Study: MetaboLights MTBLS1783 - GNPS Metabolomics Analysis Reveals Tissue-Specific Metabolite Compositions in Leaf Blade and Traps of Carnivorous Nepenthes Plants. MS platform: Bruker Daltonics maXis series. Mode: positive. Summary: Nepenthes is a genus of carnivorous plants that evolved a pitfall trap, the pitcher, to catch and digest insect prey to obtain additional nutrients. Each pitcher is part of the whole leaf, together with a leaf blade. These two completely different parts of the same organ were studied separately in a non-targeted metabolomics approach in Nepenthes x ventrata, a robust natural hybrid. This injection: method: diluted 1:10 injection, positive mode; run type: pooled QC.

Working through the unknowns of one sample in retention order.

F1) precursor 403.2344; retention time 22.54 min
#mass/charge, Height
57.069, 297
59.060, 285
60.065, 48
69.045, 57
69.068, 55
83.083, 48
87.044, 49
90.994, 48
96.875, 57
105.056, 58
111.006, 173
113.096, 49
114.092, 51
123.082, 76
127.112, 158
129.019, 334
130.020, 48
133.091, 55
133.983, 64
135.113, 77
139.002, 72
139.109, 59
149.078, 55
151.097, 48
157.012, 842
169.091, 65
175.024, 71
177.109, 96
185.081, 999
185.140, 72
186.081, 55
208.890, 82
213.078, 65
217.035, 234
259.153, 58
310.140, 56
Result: [M+Na]+ of C24H32N2O2, probably COc1ccc(N2CCN(c3c(C)c(C)c4c(c3C)CC(C)(C)O4)CC2)cc1.
Assigned peaks: 185.081 = C10H12NNaO+• | 157.012 = C7H4NNaO2+• | 139.109 = C7H16NaO+ | 129.019 = C6H4NNaO+• | 127.112 = C8H15O+ | 113.096 = C7H13O+ | 87.044 = C4H7O2+ | 69.045 = C3H5N2+ | 59.060 = C2H7N2+ | 57.069 = C4H9+
Ranked candidates for C24H32N2O2 [M+Na]+: COc1ccc(N2CCN(c3c(C)c(C)c4c(c3C)CC(C)(C)O4)CC2)cc1 (79%) | other (21%)

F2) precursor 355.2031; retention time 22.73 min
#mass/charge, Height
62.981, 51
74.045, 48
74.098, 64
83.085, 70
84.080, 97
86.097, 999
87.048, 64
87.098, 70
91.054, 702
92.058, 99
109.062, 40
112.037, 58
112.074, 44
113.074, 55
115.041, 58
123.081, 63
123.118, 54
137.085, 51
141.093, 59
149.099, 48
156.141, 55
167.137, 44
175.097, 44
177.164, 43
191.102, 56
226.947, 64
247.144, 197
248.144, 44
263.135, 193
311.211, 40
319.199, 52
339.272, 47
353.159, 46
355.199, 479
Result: Tentative composition C21H27N2O3+. A better scan would help confirm this.
Assigned peaks: 355.199 = precursor | 311.211 = C20H27N2O+ (CO2 lost) | 247.144 = C14H19N2O2+ (C7H8O lost) | 177.164 = C13H21+ (C8H6N2O3 lost) | 123.081 = C8H11O+ | 91.054 = C7H7+ | 86.097 = C5H12N+ | 84.080 = C5H10N+ | 83.085 = C6H11+

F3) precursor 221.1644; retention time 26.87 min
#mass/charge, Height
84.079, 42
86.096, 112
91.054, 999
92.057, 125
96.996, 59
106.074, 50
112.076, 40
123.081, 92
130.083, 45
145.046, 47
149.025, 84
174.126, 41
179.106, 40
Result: Tentative composition C13H21N2O+. A better scan would help confirm this.
Assigned peaks: 123.081 = C8H11O+ (C5H10N2 lost) | 112.076 = C6H10NO+ (C7H11N lost) | 91.054 = C7H7+ (C6H14N2O lost) | 86.096 = C5H12N+ (C8H9NO lost)
